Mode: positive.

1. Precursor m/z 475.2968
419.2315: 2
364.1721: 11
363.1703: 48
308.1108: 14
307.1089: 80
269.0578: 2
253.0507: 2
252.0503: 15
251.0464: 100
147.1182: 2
Likely formula C28H43O4P ([M+H]+, ion C28H44O4P+). Confidence 0.90. It comes off at 421 s.
Peak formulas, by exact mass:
m/z 251.0464 C12H12O4P+
m/z 307.1089 C16H20O4P+
m/z 363.1703 C20H28O4P+
Possible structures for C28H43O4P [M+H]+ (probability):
bis(2,4-ditert-butylphenyl) hydrogen phosphate, CC(C)(C)c1ccc(OP(=O)(O)Oc2ccc(C(C)(C)C)cc2C(C)(C)C)c(C(C)(C)C)c1 (0.30)
bis(2,6-ditert-butylphenyl) hydrogen phosphate, CC(C)(C)c1cccc(C(C)(C)C)c1OP(=O)(O)Oc1c(C(C)(C)C)cccc1C(C)(C)C (0.07)
CC(C)(C)CC(C)(C)c1ccc(OP(=O)(O)Oc2ccc(C(C)(C)CC(C)(C)C)cc2)cc1 (0.04)
bis(3,5-ditert-butylphenyl) hydrogen phosphate, CC(C)(C)c1cc(OP(=O)(O)Oc2cc(C(C)(C)C)cc(C(C)(C)C)c2)cc(C(C)(C)C)c1 (0.03)
none of these (0.56)

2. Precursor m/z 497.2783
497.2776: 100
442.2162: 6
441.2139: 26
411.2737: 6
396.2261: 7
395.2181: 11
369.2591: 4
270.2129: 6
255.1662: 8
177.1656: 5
Ion formula C28H43NaO4P+; adduct and structure open. Another ion of the same compound would help confirm this. It comes off at 424 s.

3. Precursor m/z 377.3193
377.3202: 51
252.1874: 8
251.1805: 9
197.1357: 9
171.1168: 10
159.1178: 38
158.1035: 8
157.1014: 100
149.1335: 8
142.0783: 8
Tentative composition C28H41+. Confidence 0.75. It comes off at 431 s.
Peak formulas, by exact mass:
m/z 157.1014 C12H13+
m/z 159.1178 C12H15+
m/z 171.1168 C13H15+
m/z 251.1805 C19H23+
m/z 377.3202 C28H41+ (precursor)

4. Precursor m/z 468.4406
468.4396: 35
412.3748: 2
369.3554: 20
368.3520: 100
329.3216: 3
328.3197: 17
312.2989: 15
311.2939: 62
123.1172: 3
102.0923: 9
Tentatively CCCCCCCCCCCCCCCCCC(=O)OCCN1C(C)(C)CC(O)CC1(C)C or a related isomer (C29H57NO3, [M+H]+). Confidence 0.63. It comes off at 434 s.
Peak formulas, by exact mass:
m/z 311.2939 C20H39O2+
m/z 328.3197 C20H42NO2+
m/z 368.3520 C23H46NO2+
m/z 468.4396 C29H58NO3+ (precursor)
Possible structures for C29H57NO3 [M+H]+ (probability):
CCCCCCCCCCCCCCCCCC(=O)OCCN1C(C)(C)CC(O)CC1(C)C (0.63)
none of these (0.37)

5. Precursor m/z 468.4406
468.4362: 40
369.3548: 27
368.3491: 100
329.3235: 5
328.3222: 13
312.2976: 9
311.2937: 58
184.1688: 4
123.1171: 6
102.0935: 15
Tentative composition C29H58NO3+. This spectrum alone may not be enough to confirm it. It comes off at 436 s.

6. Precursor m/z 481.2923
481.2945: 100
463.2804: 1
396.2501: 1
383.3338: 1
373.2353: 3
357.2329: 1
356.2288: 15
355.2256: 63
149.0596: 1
Likely formula C28H42O5 ([M+Na]+, ion C28H42NaO5+). Confidence 0.84. It comes off at 438 s.
Possible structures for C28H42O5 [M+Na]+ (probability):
Chaxine B, CC(C)C(C)C=CC(C)C1CCC2C(=CC(=O)OC3(C)CCC(O)CC3=O)C(=O)CCC21C (0.30)
CC(C)C(C)C=CC(C)C1CCC2C(=CC(=O)OC3CCC(C)(O)C(=O)C3)C(=O)CCC21C (0.05)
none of these (0.65)

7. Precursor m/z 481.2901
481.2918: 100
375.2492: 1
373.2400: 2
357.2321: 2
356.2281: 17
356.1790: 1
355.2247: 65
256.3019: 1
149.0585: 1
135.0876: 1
Likely formula C28H42O5 ([M+Na]+, ion C28H42NaO5+). Confidence 0.79. It comes off at 439 s.
Possible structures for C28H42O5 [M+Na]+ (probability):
Chaxine B, CC(C)C(C)C=CC(C)C1CCC2C(=CC(=O)OC3(C)CCC(O)CC3=O)C(=O)CCC21C (0.30)
CC(C)C(C)C=CC(C)C1CCC2C(=CC(=O)OC3CCC(C)(O)C(=O)C3)C(=O)CCC21C (0.03)
none of these (0.67)

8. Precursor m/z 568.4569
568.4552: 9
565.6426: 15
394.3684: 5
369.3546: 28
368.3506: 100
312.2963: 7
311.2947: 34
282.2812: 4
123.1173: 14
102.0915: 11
Likely formula C33H61NO6 ([M+H]+, ion C33H62NO6+). Confidence 0.88. It comes off at 441 s.
Peak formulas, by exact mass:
m/z 102.0915 C5H12NO+
m/z 123.1173 C9H15+
m/z 311.2947 C20H39O2+
m/z 368.3506 C23H46NO2+
m/z 394.3684 C25H48NO2+
m/z 568.4552 C33H62NO6+ (precursor)
Possible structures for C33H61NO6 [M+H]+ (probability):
CCCCCCCCCCCCCCCCCC(=O)OCCN1C(C)(C)CC(OC(=O)CCC(=O)O)CC1(C)C (in silico) (0.22)
none of these (0.78)

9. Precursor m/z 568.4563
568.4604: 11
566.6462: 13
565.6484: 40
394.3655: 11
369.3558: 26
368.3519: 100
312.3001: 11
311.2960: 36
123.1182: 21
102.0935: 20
Ion formula C33H62NO6+; adduct and structure open. A better scan would help confirm this. It comes off at 442 s.

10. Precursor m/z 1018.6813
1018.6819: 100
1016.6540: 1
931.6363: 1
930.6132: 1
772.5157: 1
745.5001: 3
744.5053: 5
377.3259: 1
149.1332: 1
[M+H-H2O]+ of C53H93N7O13; probably Surfactin C, CC(C)CCCCCCCCCC1CC(O)=NC(CCC(=O)O)C(O)=NC(CC(C)C)C(O)=NC(CC(C)C)C(O)=NC(C(C)C)C(O)=NC(CC(=O)O)C(O)=NC(CC(C)C)C(O)=NC(CC(C)C)C(=O)O1 or a near isomer. A better scan would help confirm this. Confidence 0.80. It comes off at 450 s.
Peak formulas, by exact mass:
m/z 149.1332 C11H17+
m/z 745.5001 C42H69N2O9+
m/z 772.5157 C37H70N7O10+
m/z 930.6132 C50H84N5O11+
m/z 931.6363 C51H87N4O11+
m/z 1018.6819 C53H92N7O12+ (precursor)
Possible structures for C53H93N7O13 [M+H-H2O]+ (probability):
Surfactin C, CC(C)CCCCCCCCCC1CC(O)=NC(CCC(=O)O)C(O)=NC(CC(C)C)C(O)=NC(CC(C)C)C(O)=NC(C(C)C)C(O)=NC(CC(=O)O)C(O)=NC(CC(C)C)C(O)=NC(CC(C)C)C(=O)O1 (0.19)
none of these (0.81)

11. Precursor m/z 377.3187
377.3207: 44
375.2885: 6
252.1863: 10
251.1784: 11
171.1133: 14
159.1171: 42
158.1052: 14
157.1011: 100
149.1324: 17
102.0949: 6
Tentative composition C28H41+. Confidence 0.75. It comes off at 450 s.
Peak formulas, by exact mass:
m/z 149.1324 C11H17+
m/z 157.1011 C12H13+
m/z 159.1171 C12H15+
m/z 251.1784 C19H23+
m/z 377.3207 C28H41+ (precursor)

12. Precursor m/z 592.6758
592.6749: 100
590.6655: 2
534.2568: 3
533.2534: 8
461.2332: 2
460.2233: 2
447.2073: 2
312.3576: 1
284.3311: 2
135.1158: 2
Ion formula C41H86N+; adduct and structure open. A better scan would help confirm this. It comes off at 453 s.

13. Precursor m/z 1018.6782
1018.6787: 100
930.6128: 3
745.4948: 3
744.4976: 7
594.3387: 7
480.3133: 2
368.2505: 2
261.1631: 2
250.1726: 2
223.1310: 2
Tentatively Surfactin C, CC(C)CCCCCCCCCC1CC(O)=NC(CCC(=O)O)C(O)=NC(CC(C)C)C(O)=NC(CC(C)C)C(O)=NC(C(C)C)C(O)=NC(CC(=O)O)C(O)=NC(CC(C)C)C(O)=NC(CC(C)C)C(=O)O1 or a related isomer (C53H93N7O13, [M+H-H2O]+). A better scan would help confirm this. Confidence 0.66. It comes off at 457 s.
Peak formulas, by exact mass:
m/z 223.1310 C9H15N6O+
m/z 250.1726 C19H22+•
m/z 261.1631 C20H21+
m/z 368.2505 C14H34N5O6+
m/z 594.3387 C30H48N3O9+
m/z 745.4948 C37H69N4O11+
m/z 930.6128 C50H84N5O11+
Possible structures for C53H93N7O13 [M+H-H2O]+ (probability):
Surfactin C, CC(C)CCCCCCCCCC1CC(O)=NC(CCC(=O)O)C(O)=NC(CC(C)C)C(O)=NC(CC(C)C)C(O)=NC(C(C)C)C(O)=NC(CC(=O)O)C(O)=NC(CC(C)C)C(O)=NC(CC(C)C)C(=O)O1 (0.29)
none of these (0.71)

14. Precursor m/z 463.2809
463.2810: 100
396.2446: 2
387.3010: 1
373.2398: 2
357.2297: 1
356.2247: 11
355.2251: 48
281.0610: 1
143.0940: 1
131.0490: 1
Tentative composition C28H40NaO4+. A better scan would help confirm this. Confidence 0.78. It comes off at 465 s.
Possible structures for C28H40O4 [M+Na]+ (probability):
Jiangxienone, CC(C)C(C)C=CC(C)C1CCC2C(=CC(=O)OC3(C)CCC=CC3=O)C(=O)CCC21C (0.22)
none of these (0.78)

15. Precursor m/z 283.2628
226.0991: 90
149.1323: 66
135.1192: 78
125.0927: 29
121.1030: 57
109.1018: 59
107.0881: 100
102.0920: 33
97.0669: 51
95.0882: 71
Ion formula C18H35O2+; adduct and structure open. Much of the strong signal is not assigned to this ion. It comes off at 469 s.

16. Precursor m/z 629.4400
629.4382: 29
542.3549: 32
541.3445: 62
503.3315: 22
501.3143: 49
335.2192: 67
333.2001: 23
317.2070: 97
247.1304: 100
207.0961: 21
Formula: undetermined. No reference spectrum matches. It comes off at 485 s.

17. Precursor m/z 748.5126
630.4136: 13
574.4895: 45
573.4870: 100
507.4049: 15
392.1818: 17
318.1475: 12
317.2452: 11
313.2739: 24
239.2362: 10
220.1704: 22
Likely formula C39H74NO10P ([M+H]+, ion C39H75NO10P+). Class: Glycerophospholipids. Confidence 0.79. It comes off at 489 s.
Peak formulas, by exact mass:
m/z 220.1704 C14H22NO+
m/z 239.2362 C16H31O+
m/z 313.2739 C19H37O3+
m/z 392.1818 C17H31NO7P+
m/z 507.4049 C31H55O5+
m/z 573.4870 C37H65O4+
m/z 630.4136 C33H61NO8P+

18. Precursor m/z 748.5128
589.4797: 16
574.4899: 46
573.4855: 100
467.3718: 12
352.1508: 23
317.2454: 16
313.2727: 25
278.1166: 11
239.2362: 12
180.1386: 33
Likely formula C39H74NO10P ([M+H]+, ion C39H75NO10P+). Confidence 0.77. It comes off at 491 s.
Peak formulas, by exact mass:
m/z 180.1386 C11H18NO+
m/z 239.2362 C16H31O+
m/z 313.2727 C19H37O3+
m/z 352.1508 C14H27NO7P+
m/z 467.3718 C28H51O5+
m/z 573.4855 C37H65O4+
m/z 589.4797 C37H65O5+

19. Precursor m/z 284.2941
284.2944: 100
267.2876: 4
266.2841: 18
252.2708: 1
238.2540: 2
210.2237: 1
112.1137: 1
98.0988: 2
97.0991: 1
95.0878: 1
Likely formula C18H37NO ([M+H]+, ion C18H38NO+). A better scan would help confirm this. Confidence 0.86. It comes off at 506 s.
Peak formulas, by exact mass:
m/z 238.2540 C16H32N+
m/z 266.2841 C18H36N+
m/z 284.2944 C18H38NO+ (precursor)

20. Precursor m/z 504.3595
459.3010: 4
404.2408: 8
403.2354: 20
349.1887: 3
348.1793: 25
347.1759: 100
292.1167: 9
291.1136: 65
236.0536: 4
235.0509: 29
Tentatively bis(2,4-ditert-butylphenyl) ethyl phosphite, CCOP(Oc1ccc(C(C)(C)C)cc1C(C)(C)C)Oc1ccc(C(C)(C)C)cc1C(C)(C)C (C30H47O3P, [M+NH4]+). A better scan would help confirm this. Confidence 0.58. It comes off at 511 s.
Peak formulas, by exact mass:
m/z 235.0509 C12H12O3P+
m/z 291.1136 C16H20O3P+
m/z 347.1759 C20H28O3P+
m/z 459.3010 C28H44O3P+
Possible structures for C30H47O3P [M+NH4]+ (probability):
bis(2,4-ditert-butylphenyl) ethyl phosphite, CCOP(Oc1ccc(C(C)(C)C)cc1C(C)(C)C)Oc1ccc(C(C)(C)C)cc1C(C)(C)C (0.58)
none of these (0.42)

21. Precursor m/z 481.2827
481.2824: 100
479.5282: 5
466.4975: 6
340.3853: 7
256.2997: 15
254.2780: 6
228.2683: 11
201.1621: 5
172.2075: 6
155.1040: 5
Ion formula C28H43NaO3P+; adduct and structure open. Another ion of the same compound would help confirm this. It comes off at 512 s.

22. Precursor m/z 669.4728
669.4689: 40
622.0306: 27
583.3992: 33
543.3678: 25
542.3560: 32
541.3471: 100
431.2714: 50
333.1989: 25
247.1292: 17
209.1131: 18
Formula: undetermined. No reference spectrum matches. It comes off at 521 s.

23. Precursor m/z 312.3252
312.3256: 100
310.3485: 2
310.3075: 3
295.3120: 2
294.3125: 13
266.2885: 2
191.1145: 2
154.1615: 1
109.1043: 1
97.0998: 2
Ion formula C20H42NO+; adduct and structure open. It comes off at 534 s.

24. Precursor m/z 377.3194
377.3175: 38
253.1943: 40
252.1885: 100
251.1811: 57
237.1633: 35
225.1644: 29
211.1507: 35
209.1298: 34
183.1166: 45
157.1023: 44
Tentative composition C28H41+. Confidence 0.73. It comes off at 536 s.
Peak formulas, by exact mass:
m/z 183.1166 C14H15+
m/z 225.1644 C17H21+
m/z 237.1633 C18H21+
m/z 252.1885 C19H24+•
m/z 377.3175 C28H41+ (precursor)
Possible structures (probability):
CC(C)C(C)C=CC(C)C1CC=C2C3=C(CCC21C)C1(C)CCC(O)CC1=CC3 as [M+H-H2O]+ (0.08)
CC(C)C(C)C=CC(C)C1CCC2C3=CC=C4C=CCCC4(C)C3=CCC21C as [M+H]+ (0.07)
none of these (0.85)

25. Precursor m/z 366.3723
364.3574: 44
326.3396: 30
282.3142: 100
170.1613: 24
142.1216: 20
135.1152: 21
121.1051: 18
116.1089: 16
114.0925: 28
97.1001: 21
Ion formula C24H48NO+; adduct and structure open. It comes off at 536 s.

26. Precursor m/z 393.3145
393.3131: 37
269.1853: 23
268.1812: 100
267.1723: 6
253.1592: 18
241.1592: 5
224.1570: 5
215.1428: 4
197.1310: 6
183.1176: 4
Tentative composition C28H41O+. A better scan would help confirm this. Confidence 0.77. It comes off at 537 s.
Peak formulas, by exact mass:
m/z 183.1176 C14H15+
m/z 215.1428 C15H19O+
m/z 241.1592 C17H21O+
m/z 253.1592 C18H21O+
m/z 268.1812 C19H24O+•
m/z 393.3131 C28H41O+ (precursor)
Possible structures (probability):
1alpha,25-dihydroxyvitamin D2, C=C1C(=CC=C2CCCC3(C)C2CCC3C(C)C=CC(C)C(C)(C)O)CC(O)CC1O as [M+H-2H2O]+ (0.16)
ergosta-7,9(11),22-trien-3beta,5beta,6beta-triol, CC(C)C(C)C=CC(C)C1CCC2C3=CC(O)C4(O)CC(O)CCC4(C)C3=CCC21C as [M+H-2H2O]+ (0.05)
C=C(C=CC(C)C1CCC2C3=CC=C4CCCCC4(C)C3CCC21C)C(C)C=O as [M+H]+ (0.04)
none of these (0.75)

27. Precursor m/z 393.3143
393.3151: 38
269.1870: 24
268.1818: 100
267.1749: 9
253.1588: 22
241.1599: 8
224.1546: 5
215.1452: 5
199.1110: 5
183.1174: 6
Tentative composition C28H41O+. A better scan would help confirm this. Confidence 0.76. It comes off at 539 s.
Peak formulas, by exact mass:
m/z 183.1174 C14H15+
m/z 199.1110 C14H15O+
m/z 241.1599 C17H21O+
m/z 253.1588 C18H21O+
m/z 267.1749 C19H23O+
m/z 268.1818 C19H24O+•
m/z 393.3151 C28H41O+ (precursor)

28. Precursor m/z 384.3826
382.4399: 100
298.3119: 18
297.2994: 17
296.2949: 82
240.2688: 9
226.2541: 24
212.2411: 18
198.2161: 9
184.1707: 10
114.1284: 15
Ion formula C24H50NO2+; adduct and structure open. A better scan would help confirm this. Confidence 0.94. It comes off at 542 s.
Peak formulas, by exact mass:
m/z 114.1284 C7H16N+
m/z 226.2541 C15H32N+
m/z 240.2688 C16H34N+
m/z 296.2949 C19H38NO+
m/z 298.3119 C19H40NO+

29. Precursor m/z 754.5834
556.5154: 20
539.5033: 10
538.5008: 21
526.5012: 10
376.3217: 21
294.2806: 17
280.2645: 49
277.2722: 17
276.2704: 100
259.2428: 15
Ion formula C43H80NO9+; adduct and structure open. It comes off at 543 s.

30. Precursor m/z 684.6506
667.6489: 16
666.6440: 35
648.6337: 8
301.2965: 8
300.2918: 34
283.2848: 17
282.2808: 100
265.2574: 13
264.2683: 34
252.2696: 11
Tentative composition C42H86NO5+. A better scan would help confirm this. It comes off at 551 s.

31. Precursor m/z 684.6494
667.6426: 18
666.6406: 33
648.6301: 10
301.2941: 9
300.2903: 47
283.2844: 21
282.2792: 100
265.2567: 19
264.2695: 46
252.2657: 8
Tentatively the lipid Cer 42:0;O4 (C42H85NO5, [M+H]+). Confidence 0.53. It comes off at 552 s.
Peak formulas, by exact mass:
m/z 264.2695 C18H34N+
m/z 282.2792 C18H36NO+
m/z 300.2903 C18H38NO2+
m/z 648.6301 C42H82NO3+
m/z 666.6406 C42H84NO4+

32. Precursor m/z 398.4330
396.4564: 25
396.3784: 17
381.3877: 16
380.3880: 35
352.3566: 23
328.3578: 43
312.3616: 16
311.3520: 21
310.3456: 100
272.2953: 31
Tentative composition C26H56NO+. A better scan would help confirm this. Confidence 0.81. It comes off at 553 s.
Peak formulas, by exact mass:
m/z 272.2953 C17H38NO+
m/z 310.3456 C21H44N+
m/z 312.3616 C21H46N+
m/z 328.3578 C21H46NO+

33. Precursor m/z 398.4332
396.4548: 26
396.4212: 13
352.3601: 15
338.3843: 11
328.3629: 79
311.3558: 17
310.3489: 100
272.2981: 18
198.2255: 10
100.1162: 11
Tentative composition C26H56NO+. A better scan would help confirm this. Much of the strong signal is not assigned to this ion. It comes off at 555 s.

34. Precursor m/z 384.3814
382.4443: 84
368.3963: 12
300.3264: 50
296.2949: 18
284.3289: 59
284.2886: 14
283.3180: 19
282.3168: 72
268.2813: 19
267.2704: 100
Tentative composition C24H50NO2+. A better scan would help confirm this. It comes off at 557 s.

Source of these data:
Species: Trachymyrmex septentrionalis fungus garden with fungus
Acquired on: maXis
Study design: Fungus gardens of the ant Trachymyrmex septentrionalis colonized with the fungal strain JKS1884 were deconstructed into many sub-samples and extracted for metabolomics. The design maps chemistry across fungus garden pieces, with ants, blanks and standards as controls.
Strain: JKS1884
Material: fungus garden
Extract: dichloromethane-methanol 2:1
Method: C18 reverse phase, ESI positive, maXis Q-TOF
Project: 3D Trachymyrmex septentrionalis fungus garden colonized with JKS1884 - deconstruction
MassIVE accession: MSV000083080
